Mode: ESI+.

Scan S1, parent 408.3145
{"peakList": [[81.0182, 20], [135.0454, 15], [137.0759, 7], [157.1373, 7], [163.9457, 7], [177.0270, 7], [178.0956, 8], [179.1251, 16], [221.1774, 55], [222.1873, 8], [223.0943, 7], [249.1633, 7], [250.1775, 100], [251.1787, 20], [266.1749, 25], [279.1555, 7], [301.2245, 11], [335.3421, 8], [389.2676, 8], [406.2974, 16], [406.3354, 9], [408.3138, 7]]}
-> Ion formula probably C24H42NO4+. This scan alone may not settle the call. Eluted at 7.5 min.

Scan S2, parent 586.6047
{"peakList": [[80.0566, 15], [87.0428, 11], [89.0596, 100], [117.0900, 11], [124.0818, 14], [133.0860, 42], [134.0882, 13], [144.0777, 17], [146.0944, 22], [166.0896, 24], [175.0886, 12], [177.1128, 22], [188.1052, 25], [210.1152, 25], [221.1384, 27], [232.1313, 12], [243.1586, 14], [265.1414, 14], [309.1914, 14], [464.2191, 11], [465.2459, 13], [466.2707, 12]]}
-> Small ions: 89.0596 C4H9O2+, 87.0428 C4H7O2+. No confident formula. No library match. Eluted at 4.0 min.

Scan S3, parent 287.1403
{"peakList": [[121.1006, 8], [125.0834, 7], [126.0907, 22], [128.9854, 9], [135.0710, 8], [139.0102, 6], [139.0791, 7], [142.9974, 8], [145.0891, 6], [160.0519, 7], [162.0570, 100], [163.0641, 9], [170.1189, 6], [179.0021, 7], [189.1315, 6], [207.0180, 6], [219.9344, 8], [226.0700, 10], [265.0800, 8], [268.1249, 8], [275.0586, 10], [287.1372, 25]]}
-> Ion formula probably C16H19N2O3+. Much of the strong signal is not assigned to this ion. Eluted at 3.2 min.

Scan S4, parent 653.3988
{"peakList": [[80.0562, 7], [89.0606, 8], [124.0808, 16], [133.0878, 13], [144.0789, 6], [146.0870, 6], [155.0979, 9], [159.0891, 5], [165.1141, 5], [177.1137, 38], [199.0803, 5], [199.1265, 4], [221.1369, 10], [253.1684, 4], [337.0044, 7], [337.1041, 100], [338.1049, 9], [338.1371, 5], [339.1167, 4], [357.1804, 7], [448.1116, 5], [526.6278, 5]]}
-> Ion formula probably C34H57N2O10+. This scan alone may not settle the call. Eluted at 3.9 min.
Assigned peaks: m/z 357.1804 C20H25N2O4+; m/z 338.1371 C20H20NO4+; m/z 337.1041 C15H17N2O7+; m/z 253.1684 C17H21N2+; m/z 199.0803 C6H15O7+
Possible structures for C34H56N2O10 [M+H]+ (probability): CC(=O)NC1C(OC2CCC3(C)C(C2)CC(O)C2C3CCC3(C)C(C(C)CCC(=O)NCC(=O)O)CCC23)OC(CO)C(O)C1O, p=0.15; CC(=O)NC1C(OC2CCC3(C)C(CCC4C3CC(O)C3(C)C(C(C)CCC(=O)NCC(=O)O)CCC43)C2)OC(CO)C(O)C1O, p=0.10; CC(=O)NC1C(OC2CC3CC(O)CCC3(C)C3CCC4(C)C(C(C)CCC(=O)NCC(=O)O)CCC4C23)OC(CO)C(O)C1O, p=0.05; not listed, p=0.70

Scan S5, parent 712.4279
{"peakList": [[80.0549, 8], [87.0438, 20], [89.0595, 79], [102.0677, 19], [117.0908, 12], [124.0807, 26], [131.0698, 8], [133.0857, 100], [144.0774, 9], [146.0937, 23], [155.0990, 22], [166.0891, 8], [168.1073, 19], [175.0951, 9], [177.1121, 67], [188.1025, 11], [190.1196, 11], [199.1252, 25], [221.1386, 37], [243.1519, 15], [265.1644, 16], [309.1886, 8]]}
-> Small ions: 89.0595 C4H9O2+, 87.0438 C4H7O2+. No confident formula. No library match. Eluted at 4.3 min.

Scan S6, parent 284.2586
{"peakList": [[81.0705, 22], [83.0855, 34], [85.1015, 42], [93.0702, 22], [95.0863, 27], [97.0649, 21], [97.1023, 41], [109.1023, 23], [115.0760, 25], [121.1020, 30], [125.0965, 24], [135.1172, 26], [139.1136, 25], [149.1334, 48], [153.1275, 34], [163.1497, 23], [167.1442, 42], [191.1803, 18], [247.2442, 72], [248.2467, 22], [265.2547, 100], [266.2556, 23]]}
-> Ion formula probably C17H34NO2+. Eluted at 6.4 min.
Assigned peaks: m/z 191.1803 C14H23+ (loss of C3H11NO2); m/z 167.1442 C11H19O+ (loss of C6H15NO); m/z 153.1275 C10H17O+ (loss of C7H17NO); m/z 149.1334 C11H17+ (loss of C6H17NO2); m/z 135.1172 C10H15+ (loss of C7H19NO2); m/z 125.0965 C8H13O+ (loss of C9H21NO); m/z 121.1020 C9H13+ (loss of C8H21NO2); m/z 115.0760 C6H11O2+ (loss of C11H23N); m/z 109.1023 C8H13+ (loss of C9H21NO2); m/z 97.1023 C7H13+ (loss of C10H21NO2); m/z 97.0649 C6H9O+ (loss of C11H25NO); m/z 95.0863 C7H11+ (loss of C10H23NO2); m/z 93.0702 C7H9+ (loss of C10H25NO2); m/z 85.1015 C6H13+ (loss of C11H21NO2); m/z 83.0855 C6H11+; m/z 81.0705 C6H9+

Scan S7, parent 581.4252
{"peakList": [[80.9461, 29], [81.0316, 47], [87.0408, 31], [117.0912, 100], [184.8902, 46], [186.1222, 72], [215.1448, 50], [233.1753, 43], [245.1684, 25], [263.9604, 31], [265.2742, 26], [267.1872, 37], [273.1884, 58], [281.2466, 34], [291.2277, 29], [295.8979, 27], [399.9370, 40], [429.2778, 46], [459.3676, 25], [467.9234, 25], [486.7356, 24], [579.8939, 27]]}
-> Ion formula probably C30H61O10+. This scan alone may not settle the call. Much of the strong signal is not assigned to this ion. Eluted at 8.8 min.

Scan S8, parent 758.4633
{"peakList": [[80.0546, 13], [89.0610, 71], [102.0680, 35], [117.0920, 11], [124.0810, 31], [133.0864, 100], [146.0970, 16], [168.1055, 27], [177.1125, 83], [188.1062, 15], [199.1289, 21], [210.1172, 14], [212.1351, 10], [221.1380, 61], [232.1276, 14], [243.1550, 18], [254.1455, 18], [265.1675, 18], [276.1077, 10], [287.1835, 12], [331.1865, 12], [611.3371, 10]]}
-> Small ions: 146.0970 C10H12N+, 117.0920 C6H13O2+, 89.0610 C4H9O2+. No confident formula. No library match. Eluted at 4.2 min.

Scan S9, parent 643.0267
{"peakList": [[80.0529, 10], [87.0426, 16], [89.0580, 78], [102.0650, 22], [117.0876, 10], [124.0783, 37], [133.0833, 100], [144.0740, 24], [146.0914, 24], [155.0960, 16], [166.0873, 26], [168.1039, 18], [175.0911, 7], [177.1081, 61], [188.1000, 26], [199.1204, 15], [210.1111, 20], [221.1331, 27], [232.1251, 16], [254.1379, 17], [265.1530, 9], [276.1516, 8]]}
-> Small ions: 146.0914 C5H12N3O2+, 102.0650 C3H8N3O+. No confident formula. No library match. Eluted at 4.3 min.

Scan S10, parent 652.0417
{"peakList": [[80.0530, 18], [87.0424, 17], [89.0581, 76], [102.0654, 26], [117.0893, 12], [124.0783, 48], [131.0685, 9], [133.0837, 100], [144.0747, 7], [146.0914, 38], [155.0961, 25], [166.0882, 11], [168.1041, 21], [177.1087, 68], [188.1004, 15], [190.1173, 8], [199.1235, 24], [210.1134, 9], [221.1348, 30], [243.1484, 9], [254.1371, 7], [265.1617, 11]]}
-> Small ions: 146.0914 C5H12N3O2+, 102.0654 C3H8N3O+. No confident formula. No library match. Eluted at 4.4 min.

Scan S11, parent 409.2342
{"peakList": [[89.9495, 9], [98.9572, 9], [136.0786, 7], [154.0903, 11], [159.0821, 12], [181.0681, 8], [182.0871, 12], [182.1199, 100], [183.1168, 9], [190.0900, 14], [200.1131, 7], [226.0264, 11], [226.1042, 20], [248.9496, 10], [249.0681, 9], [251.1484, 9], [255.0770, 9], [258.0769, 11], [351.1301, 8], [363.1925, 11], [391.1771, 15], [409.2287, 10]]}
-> Precursor loses C2H6O to 363.1925. No confident formula. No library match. Eluted at 3.4 min.

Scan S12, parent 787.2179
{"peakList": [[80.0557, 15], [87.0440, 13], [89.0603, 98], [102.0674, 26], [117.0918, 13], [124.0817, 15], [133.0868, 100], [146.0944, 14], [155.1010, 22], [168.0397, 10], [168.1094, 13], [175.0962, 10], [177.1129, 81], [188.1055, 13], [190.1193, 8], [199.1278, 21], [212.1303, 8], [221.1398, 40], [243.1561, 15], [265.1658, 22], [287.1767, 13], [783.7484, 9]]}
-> Small ions: 168.0397 C6H6N3O3+, 117.0918 C6H13O2+, 89.0603 C4H9O2+, 87.0440 C4H7O2+. No confident formula. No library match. Eluted at 4.2 min.

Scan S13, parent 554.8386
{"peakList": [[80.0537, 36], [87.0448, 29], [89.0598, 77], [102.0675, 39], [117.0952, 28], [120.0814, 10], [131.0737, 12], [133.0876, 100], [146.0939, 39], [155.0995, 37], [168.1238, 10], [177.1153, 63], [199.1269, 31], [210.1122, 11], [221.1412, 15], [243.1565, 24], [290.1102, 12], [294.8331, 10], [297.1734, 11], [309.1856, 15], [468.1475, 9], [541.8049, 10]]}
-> Small ions: 120.0814 C8H10N+, 89.0598 C4H9O2+, 87.0448 C4H7O2+. No confident formula. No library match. Eluted at 4.0 min.

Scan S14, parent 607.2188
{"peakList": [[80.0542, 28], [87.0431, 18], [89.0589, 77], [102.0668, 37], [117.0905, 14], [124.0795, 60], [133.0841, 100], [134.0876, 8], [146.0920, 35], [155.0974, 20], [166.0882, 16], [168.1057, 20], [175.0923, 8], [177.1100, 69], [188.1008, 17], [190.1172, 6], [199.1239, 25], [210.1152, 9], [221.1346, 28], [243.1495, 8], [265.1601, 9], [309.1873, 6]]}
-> Small ions: 89.0589 C4H9O2+, 87.0431 C4H7O2+. No confident formula. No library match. Eluted at 4.4 min.

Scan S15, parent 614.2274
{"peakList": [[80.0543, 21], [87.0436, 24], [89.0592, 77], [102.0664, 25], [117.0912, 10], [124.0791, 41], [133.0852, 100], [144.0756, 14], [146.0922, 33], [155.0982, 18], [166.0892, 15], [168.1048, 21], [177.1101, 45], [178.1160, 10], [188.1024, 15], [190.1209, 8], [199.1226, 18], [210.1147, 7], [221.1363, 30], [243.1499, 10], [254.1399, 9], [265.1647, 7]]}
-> Small ions: 144.0756 C5H10N3O2+, 89.0592 C4H9O2+, 87.0436 C4H7O2+. No confident formula. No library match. Eluted at 4.4 min.

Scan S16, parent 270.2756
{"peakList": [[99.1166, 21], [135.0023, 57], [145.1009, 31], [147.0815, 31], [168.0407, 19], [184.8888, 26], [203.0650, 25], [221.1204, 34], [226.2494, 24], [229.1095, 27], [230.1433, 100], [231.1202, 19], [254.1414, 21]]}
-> No confident formula. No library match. Eluted at 9.2 min.

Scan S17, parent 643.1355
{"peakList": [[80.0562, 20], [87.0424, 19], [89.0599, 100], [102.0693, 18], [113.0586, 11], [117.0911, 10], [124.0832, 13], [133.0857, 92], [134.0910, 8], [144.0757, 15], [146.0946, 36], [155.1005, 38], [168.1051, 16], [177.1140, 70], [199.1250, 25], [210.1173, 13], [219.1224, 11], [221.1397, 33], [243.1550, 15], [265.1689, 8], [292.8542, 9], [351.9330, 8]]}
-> Small ions: 144.0757 C5H10N3O2+, 89.0599 C4H9O2+. No confident formula. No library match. Eluted at 4.1 min.

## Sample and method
Source: Homo sapiens
Mass spectrometer: impact
Sample: time: day 18; extract: ethanol-water (9:1); method: C18 reverse phase, ESI positive, Maxis Impact HD; material: feces; clinical group: healthy
Title: Malawi Legume Study
